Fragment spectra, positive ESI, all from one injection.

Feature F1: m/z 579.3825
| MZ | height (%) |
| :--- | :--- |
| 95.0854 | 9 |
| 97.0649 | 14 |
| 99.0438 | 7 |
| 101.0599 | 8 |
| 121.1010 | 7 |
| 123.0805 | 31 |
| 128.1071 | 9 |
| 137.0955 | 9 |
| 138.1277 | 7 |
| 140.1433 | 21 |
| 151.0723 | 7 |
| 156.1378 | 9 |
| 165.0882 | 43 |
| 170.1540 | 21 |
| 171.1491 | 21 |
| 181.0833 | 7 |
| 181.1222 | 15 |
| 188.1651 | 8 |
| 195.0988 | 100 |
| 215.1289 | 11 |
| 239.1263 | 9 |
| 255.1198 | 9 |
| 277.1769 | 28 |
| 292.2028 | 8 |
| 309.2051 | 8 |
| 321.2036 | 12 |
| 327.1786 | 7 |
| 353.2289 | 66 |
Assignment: Fragments with one fitting formula: 140.1433 C9H18N+, 138.1277 C9H16N+, 121.1010 C9H13+, 95.0854 C7H11+. No formula scored well. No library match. It comes off at 6.7 min.

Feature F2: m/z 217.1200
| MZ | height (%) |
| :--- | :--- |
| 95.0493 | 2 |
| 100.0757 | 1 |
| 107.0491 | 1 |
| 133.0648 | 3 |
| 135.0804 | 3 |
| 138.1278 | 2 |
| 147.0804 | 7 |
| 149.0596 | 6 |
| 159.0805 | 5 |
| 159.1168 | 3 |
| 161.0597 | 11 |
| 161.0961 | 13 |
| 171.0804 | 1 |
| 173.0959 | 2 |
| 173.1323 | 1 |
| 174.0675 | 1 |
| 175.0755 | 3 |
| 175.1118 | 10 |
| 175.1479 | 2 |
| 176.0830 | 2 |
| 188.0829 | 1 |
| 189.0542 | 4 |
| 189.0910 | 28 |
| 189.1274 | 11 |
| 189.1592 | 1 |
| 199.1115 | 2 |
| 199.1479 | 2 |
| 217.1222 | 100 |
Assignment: Likely formula C14H16O2 ([M+H]+, ion C14H17O2+). Confidence 0.76. It comes off at 6.8 min.
Annotated peaks: m/z 95.0493 C6H7O+; m/z 107.0491 C7H7O+; m/z 133.0648 C9H9O+ loss of C5H8O; m/z 135.0804 C9H11O+ loss of C5H6O; m/z 147.0804 C10H11O+ loss of C4H6O; m/z 149.0596 C9H9O2+ loss of C5H8; m/z 159.0805 C11H11O+ loss of C3H6O; m/z 159.1168 C12H15+ loss of C2H2O2; m/z 161.0597 C10H9O2+ loss of C4H8; m/z 161.0961 C11H13O+ loss of C3H4O; m/z 173.0959 C12H13O+ loss of C2H4O; m/z 173.1323 C13H17+ loss of CO2; m/z 175.0755 C11H11O2+ loss of C3H6; m/z 175.1118 C12H15O+ loss of C2H2O; m/z 189.0910 C12H13O2+ loss of C2H4; m/z 189.1274 C13H17O+ loss of CO; m/z 199.1115 C14H15O+ loss of H2O; m/z 217.1222 C14H17O2+ (precursor)

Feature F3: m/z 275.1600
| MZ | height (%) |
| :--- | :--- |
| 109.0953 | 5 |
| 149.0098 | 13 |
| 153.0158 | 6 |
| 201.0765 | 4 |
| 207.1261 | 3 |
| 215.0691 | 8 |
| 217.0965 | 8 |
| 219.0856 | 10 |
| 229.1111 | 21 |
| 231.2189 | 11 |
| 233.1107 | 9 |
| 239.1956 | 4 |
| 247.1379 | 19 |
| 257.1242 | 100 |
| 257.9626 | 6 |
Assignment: Best ion formula, uncertain: C15H24NaO3+. Another ion of the same compound would help confirm this. Much of the strong signal is not assigned to this ion. It comes off at 6.8 min.

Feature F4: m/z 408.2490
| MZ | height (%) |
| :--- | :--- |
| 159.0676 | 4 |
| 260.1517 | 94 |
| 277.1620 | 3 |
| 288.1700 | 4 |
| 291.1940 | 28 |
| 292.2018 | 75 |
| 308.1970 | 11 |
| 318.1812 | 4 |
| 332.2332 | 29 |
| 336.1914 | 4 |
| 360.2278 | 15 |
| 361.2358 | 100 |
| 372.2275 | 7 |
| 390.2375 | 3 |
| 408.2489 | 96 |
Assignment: Ranked ion formulas (unconfirmed): C21H34N3O5+ (98% of fragment height). The first would be C21H33N3O5 as [M+H]+. Assuming C21H34N3O5+: fragment formulas: 372.2275 C21H30N3O3+, 360.2278 C20H30N3O3+, 336.1914 C17H26N3O4+, 332.2332 C19H30N3O2+, 308.1970 C16H26N3O3+, 292.2018 C16H26N3O2+. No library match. It comes off at 6.8 min.

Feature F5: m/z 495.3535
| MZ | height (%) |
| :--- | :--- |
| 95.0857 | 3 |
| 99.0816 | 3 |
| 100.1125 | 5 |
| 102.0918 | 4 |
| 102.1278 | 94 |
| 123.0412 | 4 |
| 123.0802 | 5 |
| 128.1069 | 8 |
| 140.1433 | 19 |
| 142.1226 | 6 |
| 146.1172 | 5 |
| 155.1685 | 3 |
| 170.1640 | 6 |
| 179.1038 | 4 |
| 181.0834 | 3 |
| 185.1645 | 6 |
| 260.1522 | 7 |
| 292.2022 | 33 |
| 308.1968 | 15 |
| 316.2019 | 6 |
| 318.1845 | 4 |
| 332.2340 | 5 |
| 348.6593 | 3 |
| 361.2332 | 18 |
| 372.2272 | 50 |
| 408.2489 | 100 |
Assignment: Fragments with one fitting formula: 170.1640 C9H20N3+, 140.1433 C9H18N+, 102.1278 C6H16N+. Ranked ion formulas (unconfirmed): C26H47N4O5+ (94% of fragment height). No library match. It comes off at 6.9 min.

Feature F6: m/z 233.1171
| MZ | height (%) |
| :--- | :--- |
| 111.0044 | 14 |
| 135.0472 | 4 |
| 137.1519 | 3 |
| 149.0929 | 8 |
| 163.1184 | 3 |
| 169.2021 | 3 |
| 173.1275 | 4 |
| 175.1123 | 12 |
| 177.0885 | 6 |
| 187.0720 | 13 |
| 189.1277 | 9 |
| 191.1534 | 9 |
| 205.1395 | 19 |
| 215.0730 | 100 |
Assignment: Composition C14H17O3+; not identified further. A better scan would help confirm this. Much of the strong signal is not assigned to this ion. It comes off at 7.0 min.

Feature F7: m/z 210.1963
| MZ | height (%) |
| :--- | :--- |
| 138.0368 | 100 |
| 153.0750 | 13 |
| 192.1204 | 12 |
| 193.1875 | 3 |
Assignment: Composition C12H24N3+; not identified further. A better scan would help confirm this. Much of the strong signal is not assigned to this ion. It comes off at 7.0 min.

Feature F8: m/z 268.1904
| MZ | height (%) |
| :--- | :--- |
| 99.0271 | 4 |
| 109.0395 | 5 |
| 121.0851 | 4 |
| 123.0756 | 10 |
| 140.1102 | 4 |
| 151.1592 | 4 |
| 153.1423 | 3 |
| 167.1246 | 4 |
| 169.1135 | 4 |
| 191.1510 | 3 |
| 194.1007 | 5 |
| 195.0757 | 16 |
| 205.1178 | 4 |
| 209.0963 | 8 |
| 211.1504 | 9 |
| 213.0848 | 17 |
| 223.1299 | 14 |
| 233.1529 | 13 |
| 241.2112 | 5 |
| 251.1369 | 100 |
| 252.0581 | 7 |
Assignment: Best ion formula, uncertain: C15H26NO3+. Much of the strong signal is not assigned to this ion. It comes off at 7.0 min.

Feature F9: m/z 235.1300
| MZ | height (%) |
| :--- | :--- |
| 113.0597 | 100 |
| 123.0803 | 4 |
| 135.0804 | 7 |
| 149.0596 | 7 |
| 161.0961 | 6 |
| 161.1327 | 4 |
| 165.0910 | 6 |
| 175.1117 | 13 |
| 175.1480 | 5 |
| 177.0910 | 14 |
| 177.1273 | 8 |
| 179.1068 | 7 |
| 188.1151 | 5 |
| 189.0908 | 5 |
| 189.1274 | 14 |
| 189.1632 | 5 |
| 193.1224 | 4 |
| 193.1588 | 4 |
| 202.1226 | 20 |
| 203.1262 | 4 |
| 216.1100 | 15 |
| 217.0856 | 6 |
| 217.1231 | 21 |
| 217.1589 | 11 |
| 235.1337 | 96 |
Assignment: Best ion formula, uncertain: C14H19O3+. Confidence 0.84. It comes off at 7.0 min.
Annotated peaks: m/z 113.0597 C6H9O2+; m/z 135.0804 C9H11O+; m/z 149.0596 C9H9O2+ loss of C5H10O; m/z 161.0961 C11H13O+ loss of C3H6O2; m/z 165.0910 C10H13O2+ loss of C4H6O; m/z 175.1117 C12H15O+ loss of C2H4O2; m/z 177.0910 C11H13O2+ loss of C3H6O; m/z 177.1273 C12H17O+ loss of C2H2O2; m/z 179.1068 C11H15O2+ loss of C3H4O; m/z 189.0908 C12H13O2+ loss of C2H6O; m/z 189.1274 C13H17O+ loss of CH2O2; m/z 193.1224 C12H17O2+ loss of C2H2O; m/z 217.1231 C14H17O2+ loss of H2O; m/z 235.1337 C14H19O3+ (precursor)

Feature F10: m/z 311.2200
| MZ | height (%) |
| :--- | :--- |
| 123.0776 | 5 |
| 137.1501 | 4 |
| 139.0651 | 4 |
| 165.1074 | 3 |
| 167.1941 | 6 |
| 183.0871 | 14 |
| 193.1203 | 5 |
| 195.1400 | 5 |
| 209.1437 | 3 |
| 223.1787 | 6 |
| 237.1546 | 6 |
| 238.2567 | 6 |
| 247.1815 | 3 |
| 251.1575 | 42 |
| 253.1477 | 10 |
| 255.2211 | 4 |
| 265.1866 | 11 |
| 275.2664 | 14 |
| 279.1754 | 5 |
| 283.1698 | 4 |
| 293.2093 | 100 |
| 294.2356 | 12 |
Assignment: Best ion formula, uncertain: C18H31O4+. A better scan would help confirm this. Much of the strong signal is not assigned to this ion. It comes off at 7.1 min.

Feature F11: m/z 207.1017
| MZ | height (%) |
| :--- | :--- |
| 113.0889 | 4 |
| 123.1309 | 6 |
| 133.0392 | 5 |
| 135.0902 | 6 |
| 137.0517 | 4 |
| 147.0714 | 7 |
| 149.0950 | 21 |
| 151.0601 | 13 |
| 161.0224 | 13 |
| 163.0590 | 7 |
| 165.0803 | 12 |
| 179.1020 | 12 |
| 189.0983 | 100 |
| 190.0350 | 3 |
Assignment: Composition C12H15O3+; not identified further. A better scan would help confirm this. Much of the strong signal is not assigned to this ion. It comes off at 7.1 min.

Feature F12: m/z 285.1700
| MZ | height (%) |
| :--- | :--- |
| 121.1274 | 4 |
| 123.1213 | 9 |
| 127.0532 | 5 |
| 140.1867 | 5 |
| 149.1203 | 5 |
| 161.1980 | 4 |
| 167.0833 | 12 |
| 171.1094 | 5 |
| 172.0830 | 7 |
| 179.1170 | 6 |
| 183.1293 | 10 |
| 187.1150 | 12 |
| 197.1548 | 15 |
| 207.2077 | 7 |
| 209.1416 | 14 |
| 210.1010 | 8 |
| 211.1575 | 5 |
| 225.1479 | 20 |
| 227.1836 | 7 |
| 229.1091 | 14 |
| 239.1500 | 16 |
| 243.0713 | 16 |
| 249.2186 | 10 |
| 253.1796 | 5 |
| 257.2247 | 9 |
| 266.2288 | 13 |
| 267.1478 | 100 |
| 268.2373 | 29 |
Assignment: Losses from the precursor: C4H8 to 229.1091, C2H4O2 to 225.1479. No formula scored well. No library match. It comes off at 7.1 min.

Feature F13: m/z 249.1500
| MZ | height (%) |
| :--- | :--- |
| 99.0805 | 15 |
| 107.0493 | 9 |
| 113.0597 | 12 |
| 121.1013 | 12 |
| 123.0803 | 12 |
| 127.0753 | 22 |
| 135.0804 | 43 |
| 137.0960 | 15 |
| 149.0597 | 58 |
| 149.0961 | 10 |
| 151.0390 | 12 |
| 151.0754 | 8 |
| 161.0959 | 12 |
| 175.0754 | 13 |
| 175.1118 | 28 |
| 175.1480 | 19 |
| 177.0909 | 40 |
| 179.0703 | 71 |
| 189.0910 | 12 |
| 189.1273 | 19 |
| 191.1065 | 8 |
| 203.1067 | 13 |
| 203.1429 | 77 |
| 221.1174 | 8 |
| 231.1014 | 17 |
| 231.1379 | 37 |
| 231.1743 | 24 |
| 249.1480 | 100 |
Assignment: Likely formula C15H20O3 ([M+H]+, ion C15H21O3+). Confidence 0.71. It comes off at 7.1 min.
Annotated peaks: m/z 99.0805 C6H11O+; m/z 107.0493 C7H7O+; m/z 113.0597 C6H9O2+; m/z 121.1013 C9H13+; m/z 123.0803 C8H11O+; m/z 127.0753 C7H11O2+; m/z 135.0804 C9H11O+; m/z 137.0960 C9H13O+; m/z 149.0597 C9H9O2+; m/z 149.0961 C10H13O+; m/z 151.0390 C8H7O3+ loss of C7H14; m/z 151.0754 C9H11O2+ loss of C6H10O; m/z 161.0959 C11H13O+ loss of C4H8O2; m/z 175.0754 C11H11O2+ loss of C4H10O; m/z 175.1118 C12H15O+ loss of C3H6O2; m/z 175.1480 C13H19+ loss of C2H2O3; m/z 177.0909 C11H13O2+ loss of C4H8O; m/z 179.0703 C10H11O3+ loss of C5H10; m/z 189.0910 C12H13O2+ loss of C3H8O; m/z 189.1273 C13H17O+ loss of C2H4O2; m/z 191.1065 C12H15O2+ loss of C3H6O; m/z 203.1067 C13H15O2+ loss of C2H6O; m/z 203.1429 C14H19O+ loss of CH2O2; m/z 221.1174 C13H17O3+ loss of C2H4; m/z 231.1379 C15H19O2+ loss of H2O; m/z 249.1480 C15H21O3+ (precursor)

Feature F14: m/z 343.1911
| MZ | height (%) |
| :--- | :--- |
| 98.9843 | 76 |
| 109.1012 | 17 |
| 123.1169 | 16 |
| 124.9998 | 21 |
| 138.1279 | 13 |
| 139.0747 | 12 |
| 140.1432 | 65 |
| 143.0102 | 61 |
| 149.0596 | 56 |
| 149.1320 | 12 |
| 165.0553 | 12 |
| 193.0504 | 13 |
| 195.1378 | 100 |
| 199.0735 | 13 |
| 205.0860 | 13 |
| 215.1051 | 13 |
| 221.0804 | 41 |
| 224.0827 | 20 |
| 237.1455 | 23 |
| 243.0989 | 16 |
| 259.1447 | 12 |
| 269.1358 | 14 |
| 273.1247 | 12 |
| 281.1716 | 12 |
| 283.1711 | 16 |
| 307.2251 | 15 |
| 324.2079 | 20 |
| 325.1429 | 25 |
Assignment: Losses from the precursor: C2H4O2 to 283.1711. Fragments with one fitting formula: 149.1320 C11H17+, 140.1432 C9H18N+, 138.1279 C9H16N+, 123.1169 C9H15+, 109.1012 C8H13+. No formula scored well. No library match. It comes off at 7.2 min.

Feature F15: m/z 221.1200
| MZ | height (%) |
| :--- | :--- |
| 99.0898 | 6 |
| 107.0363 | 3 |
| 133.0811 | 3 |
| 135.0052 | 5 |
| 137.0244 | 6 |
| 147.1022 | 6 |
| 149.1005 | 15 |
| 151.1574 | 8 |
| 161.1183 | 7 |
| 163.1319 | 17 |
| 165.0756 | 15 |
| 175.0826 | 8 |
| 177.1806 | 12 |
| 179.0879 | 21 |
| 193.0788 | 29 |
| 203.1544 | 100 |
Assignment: Fragments with one fitting formula: 163.1319 C8H19O3+, 147.1022 C7H15O3+. No formula scored well. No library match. It comes off at 7.3 min.

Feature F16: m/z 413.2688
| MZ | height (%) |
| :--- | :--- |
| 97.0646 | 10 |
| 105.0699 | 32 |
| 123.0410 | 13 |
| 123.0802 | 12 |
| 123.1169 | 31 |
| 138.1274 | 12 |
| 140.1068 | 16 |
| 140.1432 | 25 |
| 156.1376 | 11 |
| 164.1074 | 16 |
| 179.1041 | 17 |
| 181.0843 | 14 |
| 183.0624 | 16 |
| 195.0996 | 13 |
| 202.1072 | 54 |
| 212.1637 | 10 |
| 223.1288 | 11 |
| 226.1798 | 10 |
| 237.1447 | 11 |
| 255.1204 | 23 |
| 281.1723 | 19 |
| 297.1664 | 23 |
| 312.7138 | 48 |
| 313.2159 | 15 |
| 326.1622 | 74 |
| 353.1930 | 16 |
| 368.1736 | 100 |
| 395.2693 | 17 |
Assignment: Fragments with one fitting formula: 140.1432 C9H18N+, 138.1274 C9H16N+, 123.1169 C9H15+, 105.0699 C8H9+. No formula scored well. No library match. It comes off at 7.3 min.

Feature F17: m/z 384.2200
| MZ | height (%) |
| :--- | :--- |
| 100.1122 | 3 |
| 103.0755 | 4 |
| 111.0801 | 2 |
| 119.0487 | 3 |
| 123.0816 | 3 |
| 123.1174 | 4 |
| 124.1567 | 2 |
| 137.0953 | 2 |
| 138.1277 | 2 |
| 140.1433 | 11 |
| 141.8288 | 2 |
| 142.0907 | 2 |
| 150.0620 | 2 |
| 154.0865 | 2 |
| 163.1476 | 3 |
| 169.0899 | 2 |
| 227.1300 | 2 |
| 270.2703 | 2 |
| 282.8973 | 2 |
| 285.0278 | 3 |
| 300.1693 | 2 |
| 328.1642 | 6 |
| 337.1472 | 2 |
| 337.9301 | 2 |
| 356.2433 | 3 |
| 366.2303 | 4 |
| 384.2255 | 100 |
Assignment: Fragments with one fitting formula: 163.1476 C12H19+, 140.1433 C9H18N+, 138.1277 C9H16N+, 123.1174 C9H15+, 123.0816 C8H11O+, 100.1122 C6H14N+. No formula scored well. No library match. It comes off at 7.3 min.

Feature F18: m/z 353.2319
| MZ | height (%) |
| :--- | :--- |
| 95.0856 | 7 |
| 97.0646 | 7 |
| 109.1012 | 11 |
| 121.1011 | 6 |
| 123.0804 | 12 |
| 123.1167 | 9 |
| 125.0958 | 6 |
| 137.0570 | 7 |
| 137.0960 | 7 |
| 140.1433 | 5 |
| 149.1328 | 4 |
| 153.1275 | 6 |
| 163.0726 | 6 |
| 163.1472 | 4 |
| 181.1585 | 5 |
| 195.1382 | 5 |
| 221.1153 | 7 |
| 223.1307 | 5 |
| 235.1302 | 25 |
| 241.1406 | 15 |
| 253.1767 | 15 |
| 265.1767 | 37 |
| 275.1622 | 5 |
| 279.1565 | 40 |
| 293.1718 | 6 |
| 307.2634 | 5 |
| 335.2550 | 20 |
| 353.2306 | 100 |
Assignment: Best ion formula, uncertain: C20H33O5+. The call may need more than this one scan. It comes off at 7.3 min.

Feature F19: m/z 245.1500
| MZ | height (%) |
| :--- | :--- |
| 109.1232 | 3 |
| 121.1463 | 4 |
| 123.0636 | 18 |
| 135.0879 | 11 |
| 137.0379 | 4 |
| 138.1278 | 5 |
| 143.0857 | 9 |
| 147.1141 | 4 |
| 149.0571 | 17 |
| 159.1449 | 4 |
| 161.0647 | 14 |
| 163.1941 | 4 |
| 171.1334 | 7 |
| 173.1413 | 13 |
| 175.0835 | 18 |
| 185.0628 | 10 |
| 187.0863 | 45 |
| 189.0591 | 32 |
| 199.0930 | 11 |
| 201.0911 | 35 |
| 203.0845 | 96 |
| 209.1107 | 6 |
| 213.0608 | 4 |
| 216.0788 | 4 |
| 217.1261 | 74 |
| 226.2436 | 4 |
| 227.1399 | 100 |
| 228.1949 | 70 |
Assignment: Losses from the precursor: H2O to 227.1399. No formula scored well. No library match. It comes off at 7.4 min.

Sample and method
Organism: Homo sapiens
MS platform: LTQ Orbitrap Velos
Sample metadata: method: lipidomics LC-MS/MS positive mode, HSS T3 column, LTQ Orbitrap Velos; time: 0 h; material: primary human airway epithelial cells; treatment: mock infection
Study: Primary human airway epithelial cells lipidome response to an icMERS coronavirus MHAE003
